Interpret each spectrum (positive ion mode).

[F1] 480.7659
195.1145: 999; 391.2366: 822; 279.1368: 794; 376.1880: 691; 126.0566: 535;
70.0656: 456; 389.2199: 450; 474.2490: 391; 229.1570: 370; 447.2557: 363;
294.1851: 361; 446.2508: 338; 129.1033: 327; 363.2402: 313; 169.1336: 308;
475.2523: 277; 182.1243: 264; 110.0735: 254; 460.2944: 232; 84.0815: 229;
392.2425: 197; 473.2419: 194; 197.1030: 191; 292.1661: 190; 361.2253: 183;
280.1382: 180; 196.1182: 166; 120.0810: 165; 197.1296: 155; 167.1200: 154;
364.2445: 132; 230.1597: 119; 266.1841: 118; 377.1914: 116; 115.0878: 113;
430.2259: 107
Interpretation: Fragments with one fitting formula: 120.0810 C8H10N+, 115.0878 C5H11N2O+, 84.0815 C5H10N+, 70.0656 C4H8N+. Commonly read as 120.0810 (phenylalanine immonium), 84.0815 (lysine or pipecolate immonium), 70.0656 (proline immonium), though other structures fit. No formula scored well. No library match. Retention 200 s.

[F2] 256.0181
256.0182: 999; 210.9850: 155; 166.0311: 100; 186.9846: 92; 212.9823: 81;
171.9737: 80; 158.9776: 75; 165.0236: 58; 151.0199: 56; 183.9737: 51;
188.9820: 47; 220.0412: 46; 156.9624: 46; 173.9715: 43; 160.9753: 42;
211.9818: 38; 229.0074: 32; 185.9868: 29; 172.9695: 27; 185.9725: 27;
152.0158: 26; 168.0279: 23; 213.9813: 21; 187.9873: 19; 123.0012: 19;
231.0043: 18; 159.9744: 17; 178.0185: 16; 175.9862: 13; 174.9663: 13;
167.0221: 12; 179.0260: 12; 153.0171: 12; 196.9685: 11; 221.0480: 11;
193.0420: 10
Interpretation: Precursor loses HCN to 229.0074, HCl to 220.0412. No formula scored well. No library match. Retention 186 s.

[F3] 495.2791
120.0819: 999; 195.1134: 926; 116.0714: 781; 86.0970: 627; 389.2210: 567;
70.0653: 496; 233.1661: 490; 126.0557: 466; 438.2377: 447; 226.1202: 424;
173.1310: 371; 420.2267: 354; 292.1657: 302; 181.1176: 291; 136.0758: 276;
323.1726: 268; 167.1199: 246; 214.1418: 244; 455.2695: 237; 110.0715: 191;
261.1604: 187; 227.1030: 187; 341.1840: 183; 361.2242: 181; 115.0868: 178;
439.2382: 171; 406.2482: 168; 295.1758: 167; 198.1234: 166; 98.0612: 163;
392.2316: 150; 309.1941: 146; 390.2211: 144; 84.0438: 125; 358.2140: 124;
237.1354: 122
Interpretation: Fragments with one fitting formula: 120.0819 C8H10N+, 116.0714 C5H10NO2+, 115.0868 C5H11N2O+, 98.0612 C5H8NO+, 86.0970 C5H12N+, 70.0653 C4H8N+. Commonly read as 120.0819 (phenylalanine immonium), 86.0970 (leucine or isoleucine immonium), 70.0653 (proline immonium), though other structures fit. No formula scored well. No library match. Retention 209 s.

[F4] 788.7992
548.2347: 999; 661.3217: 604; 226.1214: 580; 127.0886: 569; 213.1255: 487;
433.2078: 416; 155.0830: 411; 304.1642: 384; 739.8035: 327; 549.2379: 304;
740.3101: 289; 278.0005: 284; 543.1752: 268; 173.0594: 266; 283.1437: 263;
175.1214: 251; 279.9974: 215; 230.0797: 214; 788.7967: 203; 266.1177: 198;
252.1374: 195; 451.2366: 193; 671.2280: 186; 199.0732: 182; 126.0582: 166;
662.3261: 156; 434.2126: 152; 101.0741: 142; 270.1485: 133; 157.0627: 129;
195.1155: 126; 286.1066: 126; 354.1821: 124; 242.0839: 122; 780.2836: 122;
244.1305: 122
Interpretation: No formula scored well. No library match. Retention 186 s.

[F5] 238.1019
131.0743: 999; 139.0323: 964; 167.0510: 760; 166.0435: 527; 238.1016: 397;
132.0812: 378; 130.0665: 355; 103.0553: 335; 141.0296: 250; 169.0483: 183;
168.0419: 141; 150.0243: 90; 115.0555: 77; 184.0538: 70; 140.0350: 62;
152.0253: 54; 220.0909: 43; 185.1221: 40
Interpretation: Composition C13H17ClNO+; not identified further. Retention 193 s.
Annotated peaks: 238.1016: C13H17ClNO+ precursor | 220.0909: C13H15ClN+ (H2O lost) | 184.0538: C9H11ClNO+ (C4H6 lost) | 167.0510: C9H10ClN+• | 166.0435: C9H9ClN+ (C4H8O lost) | 139.0323: C8H8Cl+ (C5H9NO lost) | 132.0812: C9H10N+ | 131.0743: C9H9N+• | 130.0665: C9H8N+ | 115.0555: C9H7+ | 103.0553: C8H7+
Chance of each structure for C13H18ClNO2 [M+H-H2O]+: 0.30 Radafaxine, CC1NC(C)(C)COC1(O)c1cccc(Cl)c1 | 0.21 hydroxybupropion, CC(NC(C)(C)CO)C(=O)c1cccc(Cl)c1 | 0.49 other

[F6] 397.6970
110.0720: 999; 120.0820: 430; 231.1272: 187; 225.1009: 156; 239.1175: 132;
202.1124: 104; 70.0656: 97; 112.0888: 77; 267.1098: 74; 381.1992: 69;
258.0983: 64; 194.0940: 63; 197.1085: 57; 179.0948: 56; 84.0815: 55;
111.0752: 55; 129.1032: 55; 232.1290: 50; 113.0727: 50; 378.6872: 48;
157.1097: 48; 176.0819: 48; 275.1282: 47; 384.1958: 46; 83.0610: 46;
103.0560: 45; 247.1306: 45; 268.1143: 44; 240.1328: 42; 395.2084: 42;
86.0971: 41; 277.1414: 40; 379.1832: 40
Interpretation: Fragments with one fitting formula: 120.0820 C8H10N+, 84.0815 C5H10N+, 70.0656 C4H8N+. Commonly read as 120.0820 (phenylalanine immonium), though other structures fit. No formula scored well. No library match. Retention 209 s.

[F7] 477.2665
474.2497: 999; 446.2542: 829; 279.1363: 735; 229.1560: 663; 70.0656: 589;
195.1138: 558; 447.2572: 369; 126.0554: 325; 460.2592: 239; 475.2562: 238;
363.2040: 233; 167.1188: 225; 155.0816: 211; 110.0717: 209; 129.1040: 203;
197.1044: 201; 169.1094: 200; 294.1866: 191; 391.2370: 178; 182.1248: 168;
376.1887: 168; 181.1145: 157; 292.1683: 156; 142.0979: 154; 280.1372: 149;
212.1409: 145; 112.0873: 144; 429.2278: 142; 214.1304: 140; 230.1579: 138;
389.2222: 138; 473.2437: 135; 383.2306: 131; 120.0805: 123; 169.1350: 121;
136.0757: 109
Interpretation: Fragments with one fitting formula: 169.1350 C9H17N2O+, 70.0656 C4H8N+. Commonly read as 70.0656 (proline immonium), though other structures fit. No formula scored well. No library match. Retention 200 s.

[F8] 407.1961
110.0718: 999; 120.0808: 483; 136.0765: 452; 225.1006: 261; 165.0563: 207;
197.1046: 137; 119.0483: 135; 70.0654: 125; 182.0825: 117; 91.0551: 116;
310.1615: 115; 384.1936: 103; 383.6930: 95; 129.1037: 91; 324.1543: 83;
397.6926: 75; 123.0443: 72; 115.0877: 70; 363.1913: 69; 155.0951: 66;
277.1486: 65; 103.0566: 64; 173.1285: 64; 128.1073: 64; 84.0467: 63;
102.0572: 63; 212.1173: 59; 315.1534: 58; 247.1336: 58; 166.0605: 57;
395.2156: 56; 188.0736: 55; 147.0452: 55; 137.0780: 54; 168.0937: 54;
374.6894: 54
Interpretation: Fragments with one fitting formula: 120.0808 C8H10N+, 115.0877 C5H11N2O+, 91.0551 C7H7+, 70.0654 C4H8N+. Commonly read as 120.0808 (phenylalanine immonium), though other structures fit. Candidate ion formulas, none certain: C24H27N2O4+, score 0.38. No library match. Retention 210 s.

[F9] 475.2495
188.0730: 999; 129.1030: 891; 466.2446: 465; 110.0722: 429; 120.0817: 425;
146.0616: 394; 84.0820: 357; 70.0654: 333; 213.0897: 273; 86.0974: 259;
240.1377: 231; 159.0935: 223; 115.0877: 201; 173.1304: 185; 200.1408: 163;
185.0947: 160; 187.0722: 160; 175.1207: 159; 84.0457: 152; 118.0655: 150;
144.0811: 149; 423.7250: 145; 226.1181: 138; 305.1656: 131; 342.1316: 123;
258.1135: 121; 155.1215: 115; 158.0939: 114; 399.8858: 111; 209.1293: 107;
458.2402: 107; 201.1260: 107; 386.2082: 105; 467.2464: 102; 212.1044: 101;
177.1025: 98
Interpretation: Fragments with one fitting formula: 144.0811 C10H10N+, 120.0817 C8H10N+, 118.0655 C8H8N+, 115.0877 C5H11N2O+, 86.0974 C5H12N+, 84.0820 C5H10N+, 84.0457 C4H6NO+, 70.0654 C4H8N+. Commonly read as 120.0817 (phenylalanine immonium), 86.0974 (leucine or isoleucine immonium), 84.0820 (lysine or pipecolate immonium), though other structures fit. No formula scored well. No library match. Retention 192 s.

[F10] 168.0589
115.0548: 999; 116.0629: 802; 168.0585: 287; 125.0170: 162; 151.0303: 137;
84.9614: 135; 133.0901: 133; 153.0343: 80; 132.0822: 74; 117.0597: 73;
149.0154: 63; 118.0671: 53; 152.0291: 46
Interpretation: Composition C9H11ClN+; not identified further. This scan alone may not settle the call. Retention 204 s.

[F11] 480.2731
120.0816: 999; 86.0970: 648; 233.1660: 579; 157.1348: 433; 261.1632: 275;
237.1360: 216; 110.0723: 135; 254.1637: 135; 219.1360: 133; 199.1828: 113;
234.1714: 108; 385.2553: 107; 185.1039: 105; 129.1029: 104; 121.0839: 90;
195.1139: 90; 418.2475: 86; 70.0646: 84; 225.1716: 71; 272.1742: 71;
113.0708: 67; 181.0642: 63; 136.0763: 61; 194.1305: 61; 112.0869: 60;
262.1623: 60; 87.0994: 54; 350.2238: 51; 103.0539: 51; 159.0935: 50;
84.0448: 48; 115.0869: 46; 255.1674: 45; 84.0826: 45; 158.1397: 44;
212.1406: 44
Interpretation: Fragments with one fitting formula: 157.1348 C8H17N2O+, 120.0816 C8H10N+, 113.0708 C5H9N2O+, 86.0970 C5H12N+, 70.0646 C4H8N+. Commonly read as 120.0816 (phenylalanine immonium), 86.0970 (leucine or isoleucine immonium), though other structures fit. No formula scored well. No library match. Retention 213 s.

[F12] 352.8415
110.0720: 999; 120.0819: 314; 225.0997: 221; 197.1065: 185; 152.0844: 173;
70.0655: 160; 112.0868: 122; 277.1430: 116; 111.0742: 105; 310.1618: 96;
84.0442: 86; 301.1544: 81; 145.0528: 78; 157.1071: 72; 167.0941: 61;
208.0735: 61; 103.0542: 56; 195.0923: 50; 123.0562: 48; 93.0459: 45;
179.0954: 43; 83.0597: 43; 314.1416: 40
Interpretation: Fragments with one fitting formula: 120.0819 C8H10N+, 112.0868 C5H10N3+, 103.0542 C8H7+, 84.0442 C4H6NO+, 70.0655 C4H8N+. Commonly read as 120.0819 (phenylalanine immonium), 70.0655 (proline immonium), though other structures fit. No formula scored well. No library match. Retention 199 s.

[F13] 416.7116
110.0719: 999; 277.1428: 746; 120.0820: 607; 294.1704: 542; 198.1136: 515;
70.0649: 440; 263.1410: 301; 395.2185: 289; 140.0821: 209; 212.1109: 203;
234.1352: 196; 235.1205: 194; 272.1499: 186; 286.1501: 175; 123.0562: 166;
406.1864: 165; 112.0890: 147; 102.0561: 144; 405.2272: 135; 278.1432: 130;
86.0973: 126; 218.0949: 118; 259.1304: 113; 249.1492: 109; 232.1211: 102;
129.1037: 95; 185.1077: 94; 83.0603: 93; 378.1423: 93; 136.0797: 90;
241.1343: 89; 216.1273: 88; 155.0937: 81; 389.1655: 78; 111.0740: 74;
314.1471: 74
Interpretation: Fragments with one fitting formula: 120.0820 C8H10N+, 102.0561 C4H8NO2+, 86.0973 C5H12N+, 83.0603 C4H7N2+, 70.0649 C4H8N+. Commonly read as 120.0820 (phenylalanine immonium), 70.0649 (proline immonium), though other structures fit. No formula scored well. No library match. Retention 203 s.

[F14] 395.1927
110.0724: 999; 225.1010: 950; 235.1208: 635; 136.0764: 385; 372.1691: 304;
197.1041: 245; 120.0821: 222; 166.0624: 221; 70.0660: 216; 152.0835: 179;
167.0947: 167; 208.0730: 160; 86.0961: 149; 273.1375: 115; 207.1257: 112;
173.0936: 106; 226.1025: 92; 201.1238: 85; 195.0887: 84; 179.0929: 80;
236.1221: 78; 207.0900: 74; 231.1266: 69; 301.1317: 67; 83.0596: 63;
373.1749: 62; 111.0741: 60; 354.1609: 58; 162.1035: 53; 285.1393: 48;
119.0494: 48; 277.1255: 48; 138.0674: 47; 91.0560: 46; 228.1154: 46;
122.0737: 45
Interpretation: Fragments with one fitting formula: 120.0821 C8H10N+, 86.0961 C5H12N+, 70.0660 C4H8N+. Commonly read as 120.0821 (phenylalanine immonium), 70.0660 (proline immonium), though other structures fit. No formula scored well. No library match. Retention 204 s.

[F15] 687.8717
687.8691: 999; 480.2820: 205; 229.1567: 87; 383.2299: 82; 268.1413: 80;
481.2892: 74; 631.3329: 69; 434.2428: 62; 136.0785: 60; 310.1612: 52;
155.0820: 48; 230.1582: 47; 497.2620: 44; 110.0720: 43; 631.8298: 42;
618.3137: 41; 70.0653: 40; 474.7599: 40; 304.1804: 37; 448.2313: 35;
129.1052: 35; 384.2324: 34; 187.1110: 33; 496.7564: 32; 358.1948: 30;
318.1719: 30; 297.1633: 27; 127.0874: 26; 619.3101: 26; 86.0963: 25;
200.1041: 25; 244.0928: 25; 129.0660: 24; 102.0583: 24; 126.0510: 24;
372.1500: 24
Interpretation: Fragments with one fitting formula: 129.0660 C5H9N2O2+, 86.0963 C5H12N+, 70.0653 C4H8N+. Commonly read as 70.0653 (proline immonium), though other structures fit. No formula scored well. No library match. Retention 207 s.

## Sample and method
Organism or sample type: Homo sapiens
MS platform: maXis
Extract: methanol
Time: time point 5
Method: Vials
Material: saliva
Data set: SEED - Saliva Metabolomics
